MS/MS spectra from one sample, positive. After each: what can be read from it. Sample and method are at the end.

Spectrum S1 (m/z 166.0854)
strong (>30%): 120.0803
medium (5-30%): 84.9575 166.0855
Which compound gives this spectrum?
Ion C9H12NO2+, likely [M+H]+ of C9H11NO2; structure open. This scan alone may not settle the call. RT 0.7 min.
Peaks: 120.0803 C8H10N+ (CH2O2 lost); 166.0855 C9H12NO2+ (precursor)
Structure candidates for C9H11NO2 [M+H]+, most likely first: Phenylalanine, NC(Cc1ccccc1)C(=O)O: 25%; not listed: 75%

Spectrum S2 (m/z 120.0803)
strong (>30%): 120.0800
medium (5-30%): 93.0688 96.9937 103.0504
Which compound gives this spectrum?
Ion formula C8H10N+; adduct and structure open. RT 0.7 min.

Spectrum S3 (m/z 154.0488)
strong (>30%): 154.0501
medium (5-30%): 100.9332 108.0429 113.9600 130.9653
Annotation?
Ion formula C7H8NO3+; adduct and structure open. This scan alone may not settle the call. RT 0.8 min.

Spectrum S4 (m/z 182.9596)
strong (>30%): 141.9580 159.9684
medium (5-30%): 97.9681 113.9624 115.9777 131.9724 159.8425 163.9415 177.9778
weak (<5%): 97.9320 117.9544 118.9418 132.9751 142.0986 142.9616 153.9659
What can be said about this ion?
Likely inorganic or metal-containing ion. RT 0.8 min.

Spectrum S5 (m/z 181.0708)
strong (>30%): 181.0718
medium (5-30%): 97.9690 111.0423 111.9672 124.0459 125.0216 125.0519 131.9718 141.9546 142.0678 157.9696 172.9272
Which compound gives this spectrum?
Ion formula probably C7H9N4O2+. This scan alone may not settle the call. RT 1.7 min.

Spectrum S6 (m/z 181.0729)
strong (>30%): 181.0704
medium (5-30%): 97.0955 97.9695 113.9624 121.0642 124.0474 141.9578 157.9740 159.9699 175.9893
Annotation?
Ion formula probably C7H9N4O2+. This scan alone may not settle the call. RT 1.7 min.

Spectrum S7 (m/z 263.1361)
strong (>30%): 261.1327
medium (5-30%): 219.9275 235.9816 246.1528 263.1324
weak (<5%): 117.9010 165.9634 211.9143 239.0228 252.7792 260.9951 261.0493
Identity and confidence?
Ion formula probably C12H20N2NaO3+. Another ion of the same compound would help confirm this. RT 1.9 min.

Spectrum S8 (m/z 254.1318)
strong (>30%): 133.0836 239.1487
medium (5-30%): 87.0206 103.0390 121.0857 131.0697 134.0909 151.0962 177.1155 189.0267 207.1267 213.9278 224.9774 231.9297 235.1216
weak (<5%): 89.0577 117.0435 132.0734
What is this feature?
No annotation. RT 1.9 min.

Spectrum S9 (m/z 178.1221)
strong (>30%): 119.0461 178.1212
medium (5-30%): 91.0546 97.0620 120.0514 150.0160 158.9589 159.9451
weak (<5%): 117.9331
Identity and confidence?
Ion formula C11H16NO+; adduct and structure open. RT 1.9 min.

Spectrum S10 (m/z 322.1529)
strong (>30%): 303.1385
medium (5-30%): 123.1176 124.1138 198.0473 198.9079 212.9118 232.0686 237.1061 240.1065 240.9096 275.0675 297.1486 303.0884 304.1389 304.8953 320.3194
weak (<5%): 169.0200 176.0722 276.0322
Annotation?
Ion formula probably C19H20N3O2+. This scan alone may not settle the call. RT 2.0 min.

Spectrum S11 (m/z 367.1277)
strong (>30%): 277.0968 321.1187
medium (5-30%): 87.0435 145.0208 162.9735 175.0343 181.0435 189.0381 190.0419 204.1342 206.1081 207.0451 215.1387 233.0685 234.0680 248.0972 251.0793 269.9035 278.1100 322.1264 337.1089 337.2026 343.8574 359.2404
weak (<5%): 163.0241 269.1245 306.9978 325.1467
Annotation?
Ion formula probably C20H19N2O5+. This scan alone may not settle the call. RT 2.2 min.

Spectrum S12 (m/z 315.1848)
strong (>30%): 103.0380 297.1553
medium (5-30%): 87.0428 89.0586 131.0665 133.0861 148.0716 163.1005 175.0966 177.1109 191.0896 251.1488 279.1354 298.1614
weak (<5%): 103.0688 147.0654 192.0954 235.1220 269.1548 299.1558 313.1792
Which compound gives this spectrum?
Reads as magnesium adduct ion (MgC15H31O3S+). RT 2.2 min.

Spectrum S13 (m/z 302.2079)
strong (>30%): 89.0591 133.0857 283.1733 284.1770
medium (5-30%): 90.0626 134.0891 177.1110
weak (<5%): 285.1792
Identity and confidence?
Reads as magnesium adduct ion (MgC16H31O2Na+). RT 2.2 min.

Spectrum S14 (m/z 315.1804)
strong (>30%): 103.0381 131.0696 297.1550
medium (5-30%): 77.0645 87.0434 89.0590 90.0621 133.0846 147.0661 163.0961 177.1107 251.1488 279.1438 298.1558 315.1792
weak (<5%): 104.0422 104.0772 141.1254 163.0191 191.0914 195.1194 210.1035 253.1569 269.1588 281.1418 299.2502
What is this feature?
Reads as magnesium adduct ion (MgC15H31O3S+). RT 2.2 min.

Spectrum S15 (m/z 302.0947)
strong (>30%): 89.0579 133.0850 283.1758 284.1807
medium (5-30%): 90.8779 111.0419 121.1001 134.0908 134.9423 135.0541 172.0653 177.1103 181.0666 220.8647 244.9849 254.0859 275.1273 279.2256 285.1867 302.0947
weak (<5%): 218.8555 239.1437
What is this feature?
Ion formula probably C15H16N3O2S+. This scan alone may not settle the call. Some main peaks are unassigned, so the spectrum may be mixed. RT 2.2 min.

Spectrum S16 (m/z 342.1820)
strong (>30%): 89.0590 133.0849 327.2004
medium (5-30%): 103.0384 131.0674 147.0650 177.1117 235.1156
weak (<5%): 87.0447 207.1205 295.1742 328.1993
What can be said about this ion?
Reads as magnesium adduct ion (MgC18H28N3S+). RT 2.4 min.

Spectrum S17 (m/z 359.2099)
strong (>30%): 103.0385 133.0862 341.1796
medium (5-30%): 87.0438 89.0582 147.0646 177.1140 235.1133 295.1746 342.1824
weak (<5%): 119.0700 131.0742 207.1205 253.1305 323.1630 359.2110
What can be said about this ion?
Reads as magnesium adduct ion (MgC17H35O4S+). RT 2.4 min.

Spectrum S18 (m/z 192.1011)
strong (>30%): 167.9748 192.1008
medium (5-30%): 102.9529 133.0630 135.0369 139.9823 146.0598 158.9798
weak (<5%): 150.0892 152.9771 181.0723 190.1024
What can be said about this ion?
Ion formula probably C11H14NO2+. This scan alone may not settle the call. RT 2.4 min.

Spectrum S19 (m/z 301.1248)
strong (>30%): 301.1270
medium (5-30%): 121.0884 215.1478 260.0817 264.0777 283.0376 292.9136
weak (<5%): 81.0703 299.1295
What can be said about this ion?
Ion formula C12H22NaO7+; adduct and structure open. Another ion of the same compound would help confirm this. RT 2.4 min.

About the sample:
Sample origin: Homo sapiens
Instrument: maXis
Study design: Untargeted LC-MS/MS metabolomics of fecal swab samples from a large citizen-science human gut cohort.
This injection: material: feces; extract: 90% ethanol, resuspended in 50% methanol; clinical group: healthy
Data set: AmericanGut3K dataset
